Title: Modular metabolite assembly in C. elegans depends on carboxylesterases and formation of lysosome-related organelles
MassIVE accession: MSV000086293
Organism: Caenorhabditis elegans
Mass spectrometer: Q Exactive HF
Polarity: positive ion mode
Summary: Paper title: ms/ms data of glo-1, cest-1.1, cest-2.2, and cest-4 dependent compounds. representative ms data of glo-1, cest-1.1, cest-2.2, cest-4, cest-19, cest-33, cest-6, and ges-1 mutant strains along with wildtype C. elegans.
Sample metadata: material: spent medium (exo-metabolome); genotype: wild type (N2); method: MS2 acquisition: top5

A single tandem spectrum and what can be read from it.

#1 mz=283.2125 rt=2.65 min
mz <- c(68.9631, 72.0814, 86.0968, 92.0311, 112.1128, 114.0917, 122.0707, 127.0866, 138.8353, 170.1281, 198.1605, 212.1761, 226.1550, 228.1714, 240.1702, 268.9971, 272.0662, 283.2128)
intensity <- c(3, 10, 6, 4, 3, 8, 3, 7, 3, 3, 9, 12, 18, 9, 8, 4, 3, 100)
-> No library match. Ranked ion formulas (unconfirmed): C14H27N4O2+ (63% of fragment height). Top candidate: [M+H]+ of C14H26N4O2. Assuming C14H27N4O2+: fragments: 228.1714 C11H22N3O2+, 226.1550 C11H20N3O2+, 212.1761 C11H22N3O+, 198.1605 C10H20N3O+, 127.0866 C6H11N2O+, 122.0707 C6H8N3+, 114.0917 C6H12NO+, 112.1128 C7H14N+, 86.0968 C5H12N+, 72.0814 C4H10N+.
